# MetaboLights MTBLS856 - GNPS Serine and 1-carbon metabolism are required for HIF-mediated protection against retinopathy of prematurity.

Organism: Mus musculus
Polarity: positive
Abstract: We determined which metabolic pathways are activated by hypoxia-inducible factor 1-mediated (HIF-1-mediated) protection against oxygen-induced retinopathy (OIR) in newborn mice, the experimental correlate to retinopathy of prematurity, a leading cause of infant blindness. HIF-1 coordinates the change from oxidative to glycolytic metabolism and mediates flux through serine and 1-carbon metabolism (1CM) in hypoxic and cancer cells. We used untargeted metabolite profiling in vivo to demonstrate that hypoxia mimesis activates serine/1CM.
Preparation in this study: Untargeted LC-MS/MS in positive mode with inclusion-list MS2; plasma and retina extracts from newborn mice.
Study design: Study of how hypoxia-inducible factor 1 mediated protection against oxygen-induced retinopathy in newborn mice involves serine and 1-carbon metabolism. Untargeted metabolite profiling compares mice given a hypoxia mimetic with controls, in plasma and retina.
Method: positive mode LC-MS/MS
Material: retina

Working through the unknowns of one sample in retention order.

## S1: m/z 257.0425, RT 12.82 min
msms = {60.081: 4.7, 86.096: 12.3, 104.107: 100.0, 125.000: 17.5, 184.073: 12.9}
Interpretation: Losses from the precursor: C5H8O4 to 125.000. Formula: undetermined. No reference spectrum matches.

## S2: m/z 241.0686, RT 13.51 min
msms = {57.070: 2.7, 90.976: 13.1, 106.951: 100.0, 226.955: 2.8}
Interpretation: Ion formula C9H14NaO6+; adduct and structure open. Another ion of the same compound would help confirm this. Some main peaks are unassigned, so the spectrum may be mixed.

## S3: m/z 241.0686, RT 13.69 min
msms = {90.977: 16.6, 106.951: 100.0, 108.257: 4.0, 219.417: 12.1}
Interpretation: Best ion formula, uncertain: C9H14NaO6+. Another ion of the same compound would help confirm this. Some main peaks are unassigned, so the spectrum may be mixed.

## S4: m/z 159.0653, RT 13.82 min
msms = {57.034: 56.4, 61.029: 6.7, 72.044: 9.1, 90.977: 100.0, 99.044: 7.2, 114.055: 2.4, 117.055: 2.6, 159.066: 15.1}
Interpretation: Ion formula C7H11O4+; adduct and structure open. This scan alone may not settle the call. Some main peaks are unassigned, so the spectrum may be mixed.

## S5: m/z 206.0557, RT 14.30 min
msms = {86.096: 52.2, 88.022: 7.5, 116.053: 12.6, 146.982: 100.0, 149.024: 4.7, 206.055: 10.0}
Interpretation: [M+Na]+ of C5H14NO4P, probably Phosphocholine, C[N+](C)(C)CCOP(=O)([O-])O.
Structure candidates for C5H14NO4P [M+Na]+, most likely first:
Phosphocholine, C[N+](C)(C)CCOP(=O)([O-])O (0.78)
none of these (0.22)
Fragment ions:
86.096 = C5H12N+
146.982 = C2H5NaO4P+ (loss of C3H9N)
206.055 = C5H14NNaO4P+ (precursor)

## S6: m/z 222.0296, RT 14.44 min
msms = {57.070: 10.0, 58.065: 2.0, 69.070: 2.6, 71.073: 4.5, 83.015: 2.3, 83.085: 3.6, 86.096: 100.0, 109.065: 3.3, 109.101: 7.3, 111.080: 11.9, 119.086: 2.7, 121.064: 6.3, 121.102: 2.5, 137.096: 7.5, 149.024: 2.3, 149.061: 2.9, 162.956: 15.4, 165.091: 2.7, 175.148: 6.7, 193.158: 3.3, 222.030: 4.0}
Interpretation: [M+K]+ of C5H14NO4P, probably Phosphocholine, C[N+](C)(C)CCOP(=O)([O-])O.
Structure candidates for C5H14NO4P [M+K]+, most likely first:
Phosphocholine, C[N+](C)(C)CCOP(=O)([O-])O (0.84)
none of these (0.16)
Fragment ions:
57.070 = C4H9+
86.096 = C5H12N+
162.956 = C2H5KO4P+ (loss of C3H9N)
222.030 = C5H14KNO4P+ (precursor)

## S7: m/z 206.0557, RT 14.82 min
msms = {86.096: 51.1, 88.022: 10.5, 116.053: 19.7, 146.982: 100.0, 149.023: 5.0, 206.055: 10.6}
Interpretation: [M+Na]+ of C5H14NO4P, probably Phosphocholine, C[N+](C)(C)CCOP(=O)([O-])O.
Structure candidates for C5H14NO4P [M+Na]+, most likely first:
Phosphocholine, C[N+](C)(C)CCOP(=O)([O-])O (0.78)
none of these (0.22)
Fragment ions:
86.096 = C5H12N+
146.982 = C2H5NaO4P+ (loss of C3H9N)
206.055 = C5H14NNaO4P+ (precursor)

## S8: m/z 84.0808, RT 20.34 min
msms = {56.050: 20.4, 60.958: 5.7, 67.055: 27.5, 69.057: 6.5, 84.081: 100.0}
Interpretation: Ion formula C5H10N+; adduct and structure open. This scan alone may not settle the call.
Fragment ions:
56.050 = C3H6N+ (loss of C2H4)
67.055 = C5H7+ (loss of NH3)
84.081 = C5H10N+ (precursor)

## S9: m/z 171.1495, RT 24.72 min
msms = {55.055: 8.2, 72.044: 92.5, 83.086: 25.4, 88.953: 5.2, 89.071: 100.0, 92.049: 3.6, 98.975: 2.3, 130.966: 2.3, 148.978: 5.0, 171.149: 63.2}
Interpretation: C9H19N2O+; most likely C9H18N2O as [M+H]+. No structure assigned.
Structure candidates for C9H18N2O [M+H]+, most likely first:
3-Cyclohexyl-1,1-dimethylurea, CN(C)C(=O)NC1CCCCC1 (0.28)
none of these (0.72)
Fragment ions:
55.055 = C4H7+
72.044 = C3H6NO+ (loss of C6H13N)
83.086 = C6H11+ (loss of C3H8N2O)
89.071 = C3H9N2O+ (loss of C6H10)
171.149 = C9H19N2O+ (precursor)

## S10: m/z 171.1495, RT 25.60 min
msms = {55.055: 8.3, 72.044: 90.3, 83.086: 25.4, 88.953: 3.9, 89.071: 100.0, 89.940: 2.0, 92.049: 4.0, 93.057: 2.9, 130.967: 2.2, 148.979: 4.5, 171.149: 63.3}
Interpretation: C9H19N2O+; most likely C9H18N2O as [M+H]+. No structure assigned.
Structure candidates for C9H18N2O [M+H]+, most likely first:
3-Cyclohexyl-1,1-dimethylurea, CN(C)C(=O)NC1CCCCC1 (0.28)
none of these (0.72)
Fragment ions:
55.055 = C4H7+
72.044 = C3H6NO+ (loss of C6H13N)
83.086 = C6H11+ (loss of C3H8N2O)
89.071 = C3H9N2O+ (loss of C6H10)
171.149 = C9H19N2O+ (precursor)

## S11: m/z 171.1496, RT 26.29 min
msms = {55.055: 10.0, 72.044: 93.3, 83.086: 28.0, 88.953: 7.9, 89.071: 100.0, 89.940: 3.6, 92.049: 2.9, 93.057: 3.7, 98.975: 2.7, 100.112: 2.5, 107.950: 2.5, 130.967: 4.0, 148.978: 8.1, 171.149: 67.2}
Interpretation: C9H19N2O+; most likely C9H18N2O as [M+H]+. No structure assigned.
Structure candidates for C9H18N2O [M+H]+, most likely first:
3-Cyclohexyl-1,1-dimethylurea, CN(C)C(=O)NC1CCCCC1 (0.28)
none of these (0.72)
Fragment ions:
55.055 = C4H7+
72.044 = C3H6NO+ (loss of C6H13N)
83.086 = C6H11+ (loss of C3H8N2O)
89.071 = C3H9N2O+ (loss of C6H10)
171.149 = C9H19N2O+ (precursor)

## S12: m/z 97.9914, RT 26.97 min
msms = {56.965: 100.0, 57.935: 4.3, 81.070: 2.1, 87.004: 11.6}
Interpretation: Likely magnesium adduct ion: MgC2H4NS+. This scan alone may not settle the call.

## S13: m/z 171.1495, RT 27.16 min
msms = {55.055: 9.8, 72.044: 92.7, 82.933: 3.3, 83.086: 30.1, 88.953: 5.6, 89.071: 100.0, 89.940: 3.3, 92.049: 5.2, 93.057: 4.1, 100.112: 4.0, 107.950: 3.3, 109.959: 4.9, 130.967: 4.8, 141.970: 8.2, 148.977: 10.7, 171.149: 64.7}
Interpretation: C9H19N2O+; most likely C9H18N2O as [M+H]+. No structure assigned.
Structure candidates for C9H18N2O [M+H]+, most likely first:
3-Cyclohexyl-1,1-dimethylurea, CN(C)C(=O)NC1CCCCC1 (0.27)
none of these (0.73)
Fragment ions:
55.055 = C4H7+
72.044 = C3H6NO+ (loss of C6H13N)
83.086 = C6H11+ (loss of C3H8N2O)
89.071 = C3H9N2O+ (loss of C6H10)
92.049 = C6H6N+ (loss of C3H13NO)
100.112 = C6H14N+ (loss of C3H5NO)
171.149 = C9H19N2O+ (precursor)

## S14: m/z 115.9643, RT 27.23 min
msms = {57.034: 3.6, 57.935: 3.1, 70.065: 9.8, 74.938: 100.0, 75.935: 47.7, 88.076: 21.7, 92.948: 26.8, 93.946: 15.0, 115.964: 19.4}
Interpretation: Reads as inorganic or metal-containing ion.

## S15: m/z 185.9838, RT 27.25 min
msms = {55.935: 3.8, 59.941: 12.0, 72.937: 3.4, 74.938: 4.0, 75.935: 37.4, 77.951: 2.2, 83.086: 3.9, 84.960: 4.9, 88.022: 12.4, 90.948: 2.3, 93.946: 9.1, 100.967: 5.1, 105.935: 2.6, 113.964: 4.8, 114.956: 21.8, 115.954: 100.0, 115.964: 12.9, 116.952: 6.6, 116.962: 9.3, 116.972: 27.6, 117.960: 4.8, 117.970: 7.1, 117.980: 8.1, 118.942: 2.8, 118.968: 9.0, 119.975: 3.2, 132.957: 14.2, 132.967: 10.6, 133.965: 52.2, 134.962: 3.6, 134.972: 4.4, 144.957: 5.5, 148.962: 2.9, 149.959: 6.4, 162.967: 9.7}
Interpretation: Reads as inorganic or metal-containing ion.

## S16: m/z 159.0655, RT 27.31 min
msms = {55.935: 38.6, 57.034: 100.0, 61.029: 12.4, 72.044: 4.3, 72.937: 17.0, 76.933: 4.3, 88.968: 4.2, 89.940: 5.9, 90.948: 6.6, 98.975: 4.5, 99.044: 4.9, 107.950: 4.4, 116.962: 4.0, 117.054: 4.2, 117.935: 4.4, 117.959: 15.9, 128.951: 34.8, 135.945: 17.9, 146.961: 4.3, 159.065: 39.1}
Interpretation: Best ion formula, uncertain: C7H11O4+.
